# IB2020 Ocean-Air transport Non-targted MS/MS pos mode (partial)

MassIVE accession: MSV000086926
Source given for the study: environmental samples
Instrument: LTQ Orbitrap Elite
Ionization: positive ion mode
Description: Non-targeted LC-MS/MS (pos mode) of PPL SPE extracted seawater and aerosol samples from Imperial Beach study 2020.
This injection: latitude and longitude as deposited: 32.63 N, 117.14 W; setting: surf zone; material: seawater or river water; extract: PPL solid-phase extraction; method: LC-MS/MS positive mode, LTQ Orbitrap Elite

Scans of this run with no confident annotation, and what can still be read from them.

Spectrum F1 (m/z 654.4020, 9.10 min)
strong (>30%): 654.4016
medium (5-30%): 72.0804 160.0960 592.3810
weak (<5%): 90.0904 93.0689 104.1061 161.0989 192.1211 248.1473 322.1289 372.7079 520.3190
Small ions: 160.0960 C7H14NO3+, 104.1061 C5H14NO+, 72.0804 C4H10N+. Formula: undetermined. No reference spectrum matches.

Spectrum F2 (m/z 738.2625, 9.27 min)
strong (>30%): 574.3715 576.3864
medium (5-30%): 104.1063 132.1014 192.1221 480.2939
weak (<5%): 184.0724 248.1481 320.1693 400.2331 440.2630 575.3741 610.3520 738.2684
Small ions: 132.1014 C6H14NO2+, 104.1063 C5H14NO+. Formula: undetermined. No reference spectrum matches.

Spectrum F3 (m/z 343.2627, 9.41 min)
strong (>30%): 343.2626 [C23H35O2+ precursor]
medium (5-30%): 109.1006 [C8H13+] 135.1161 [C10H15+] 147.1165 [C11H15+] 149.1321 [C11H17+] 161.1318 [C12H17+] 233.1527 [C15H21O2+] 247.1680 [C16H23O2+ (loss of C7H12)] 283.1687 311.1640 311.2024 311.2363 [C22H31O+ (loss of CH4O)] 325.1792 325.2157
Composition C23H35O2+; not identified further.

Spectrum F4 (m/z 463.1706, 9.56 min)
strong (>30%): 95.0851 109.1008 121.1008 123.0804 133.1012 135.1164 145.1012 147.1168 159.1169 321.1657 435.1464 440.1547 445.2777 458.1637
Small ions: 135.1164 C10H15+, 121.1008 C9H13+, 109.1008 C8H13+, 95.0851 C7H11+. Formula: undetermined. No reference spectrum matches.

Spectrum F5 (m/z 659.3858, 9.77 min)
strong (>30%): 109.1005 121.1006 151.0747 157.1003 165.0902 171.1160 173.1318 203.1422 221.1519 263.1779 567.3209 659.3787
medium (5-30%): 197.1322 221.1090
Small ions: 173.1318 C13H17+, 171.1160 C13H15+, 165.0902 C10H13O2+, 157.1003 C12H13+, 151.0747 C9H11O2+, 121.1006 C9H13+, 109.1005 C8H13+. Formula: undetermined. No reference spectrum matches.

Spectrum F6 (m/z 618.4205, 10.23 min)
strong (>30%): 117.0540 [C5H9O3+]
medium (5-30%): 71.0850 [C5H11+] 85.1006 [C6H13+] 87.0434 [C4H7O2+] 121.0643 [C8H9O+] 147.0797 [C10H11O+] 161.0801 [C7H13O4+] 165.0903 [C10H13O2+] 247.2047 [C17H27O+] 291.2304 [C19H31O2+]
weak (<5%): 59.0488 [C3H7O+] 89.0588 133.0849 [C6H13O3+] 209.1147
Tentatively CCCCCCCCCc1ccc(OCCOCCOCCOCCOCCOCCOCCOCC(=O)OC)cc1 or a related isomer (C32H56O10, [M+NH4]+).
Structure candidates for C32H56O10 [M+NH4]+, most likely first: CCCCCCCCCc1ccc(OCCOCCOCCOCCOCCOCCOCCOCC(=O)OC)cc1 (0.35) | CCCCCCCCCc1ccc(OCCOCCOCCOCCOCCOCCOCCOCCC(=O)O)cc1 (0.07) | something else (0.58)

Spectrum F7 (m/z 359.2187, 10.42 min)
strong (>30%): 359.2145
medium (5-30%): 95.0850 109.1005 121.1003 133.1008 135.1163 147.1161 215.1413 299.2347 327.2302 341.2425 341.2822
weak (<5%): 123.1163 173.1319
Small ions: 173.1319 C13H17+, 147.1161 C11H15+, 135.1163 C10H15+, 133.1008 C10H13+, 123.1163 C9H15+, 121.1003 C9H13+, 109.1005 C8H13+, 95.0850 C7H11+. Formula: undetermined. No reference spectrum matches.

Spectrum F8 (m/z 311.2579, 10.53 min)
strong (>30%): 95.0850 [C7H11+] 109.1005 [C8H13+] 121.1004 [C9H13+] 123.1163 [C9H15+] 135.1162 [C10H15+] 153.1269 [C10H17O+] 243.2099 [C18H27+ (loss of CH8O3)] 261.2202 [C18H29O+ (loss of CH6O2)] 279.2307 [C18H31O2+ (loss of CH4O)]
medium (5-30%): 81.0694 [C6H9+] 97.1005 [C7H13+] 125.0955 [C8H13O+] 149.1317 [C11H17+] 293.1901
A weak lead: FA 18:2;O methyl ester, C19H34O3, [M+H]+.
